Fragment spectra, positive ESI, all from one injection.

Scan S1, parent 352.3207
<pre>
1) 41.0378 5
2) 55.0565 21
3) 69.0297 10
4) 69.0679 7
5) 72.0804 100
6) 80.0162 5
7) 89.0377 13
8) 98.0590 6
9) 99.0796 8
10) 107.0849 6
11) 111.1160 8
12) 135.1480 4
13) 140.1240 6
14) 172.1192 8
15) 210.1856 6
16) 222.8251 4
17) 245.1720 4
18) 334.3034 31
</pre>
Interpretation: Best ion formula, uncertain: C22H42NO2+. Elutes at 94 s.
Peak assignments: m/z 210.1856 C13H24NO+; m/z 111.1160 C8H15+; m/z 107.0849 C8H11+; m/z 99.0796 C6H11O+; m/z 98.0590 C5H8NO+; m/z 89.0377 C7H5+; m/z 72.0804 C4H10N+; m/z 41.0378 C3H5+

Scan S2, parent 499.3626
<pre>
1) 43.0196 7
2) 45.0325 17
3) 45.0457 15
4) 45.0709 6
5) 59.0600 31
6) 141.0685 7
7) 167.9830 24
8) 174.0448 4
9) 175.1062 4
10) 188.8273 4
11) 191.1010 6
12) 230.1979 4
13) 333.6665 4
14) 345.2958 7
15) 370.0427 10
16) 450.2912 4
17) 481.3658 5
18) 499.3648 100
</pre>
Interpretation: Small ions: 59.0600 C2H7N2+, 45.0325 C2H5O+. No formula scored well. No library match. Elutes at 94 s.

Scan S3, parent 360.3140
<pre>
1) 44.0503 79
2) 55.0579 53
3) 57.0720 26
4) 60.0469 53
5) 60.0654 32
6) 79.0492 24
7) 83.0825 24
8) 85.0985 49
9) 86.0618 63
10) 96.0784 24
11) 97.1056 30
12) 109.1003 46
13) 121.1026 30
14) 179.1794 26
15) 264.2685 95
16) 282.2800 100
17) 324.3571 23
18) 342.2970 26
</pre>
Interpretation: Small ions: 109.1003 C8H13+, 44.0503 C2H6N+. No formula scored well. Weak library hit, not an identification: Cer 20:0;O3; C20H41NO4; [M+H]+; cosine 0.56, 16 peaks. Elutes at 97 s.

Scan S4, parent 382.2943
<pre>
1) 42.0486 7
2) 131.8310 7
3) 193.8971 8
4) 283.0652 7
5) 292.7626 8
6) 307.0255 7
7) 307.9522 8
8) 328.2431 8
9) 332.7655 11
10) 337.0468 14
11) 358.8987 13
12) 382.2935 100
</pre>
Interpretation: Best ion formula, uncertain: C20H41NNaO4+. This ion alone may not settle the call. Elutes at 97 s.

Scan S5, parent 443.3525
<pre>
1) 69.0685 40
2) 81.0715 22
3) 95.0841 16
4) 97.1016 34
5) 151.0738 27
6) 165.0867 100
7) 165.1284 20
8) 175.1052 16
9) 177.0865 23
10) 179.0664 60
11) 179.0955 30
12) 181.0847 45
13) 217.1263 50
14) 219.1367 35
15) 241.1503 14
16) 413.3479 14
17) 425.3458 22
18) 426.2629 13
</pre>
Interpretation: Composition C29H47O3+; not identified further. Much of the strong signal is not assigned to this ion. Elutes at 98 s.

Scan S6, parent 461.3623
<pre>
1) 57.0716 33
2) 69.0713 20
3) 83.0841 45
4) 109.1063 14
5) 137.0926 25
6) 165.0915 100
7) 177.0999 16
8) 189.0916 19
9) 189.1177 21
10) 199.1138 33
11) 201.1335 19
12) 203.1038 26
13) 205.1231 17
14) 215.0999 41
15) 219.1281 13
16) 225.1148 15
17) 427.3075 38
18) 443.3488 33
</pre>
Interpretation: Composition C29H49O4+; not identified further. Much of the strong signal is not assigned to this ion. Elutes at 99 s.

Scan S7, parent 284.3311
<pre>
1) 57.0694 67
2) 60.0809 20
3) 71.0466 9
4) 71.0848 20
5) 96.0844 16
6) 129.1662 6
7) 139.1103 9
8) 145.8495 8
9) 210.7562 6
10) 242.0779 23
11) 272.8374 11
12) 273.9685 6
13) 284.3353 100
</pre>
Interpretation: Small ions: 71.0848 C5H11+, 60.0809 C3H10N+, 57.0694 C4H9+. No formula scored well. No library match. Elutes at 101 s.

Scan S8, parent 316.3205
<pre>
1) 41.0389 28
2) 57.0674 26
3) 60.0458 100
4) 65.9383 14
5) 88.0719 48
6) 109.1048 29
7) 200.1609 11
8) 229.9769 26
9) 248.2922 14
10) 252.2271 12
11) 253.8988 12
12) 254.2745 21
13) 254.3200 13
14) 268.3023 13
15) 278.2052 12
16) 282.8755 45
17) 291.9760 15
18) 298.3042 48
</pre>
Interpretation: Best ion formula, uncertain: C19H42NO2+. Much of the strong signal is not assigned to this ion. Elutes at 105 s.

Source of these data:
Organism or sample type: Canis lupus familiaris
Study design: Primary metabolites were profiled in dog gastrointestinal tract contents from four sites: duodenum, ileum, colon and rectum. Samples came from six dogs euthanized for unrelated reasons.
This injection: method: LC-QTOF CSH column, positive mode, MS/MS; material: colon contents (pooled)
Study: Metabolomics Workbench ST000328 - GNPS - Primary metabolites at different points along dog gastrointestinal tract (CSH chromatography)
Repository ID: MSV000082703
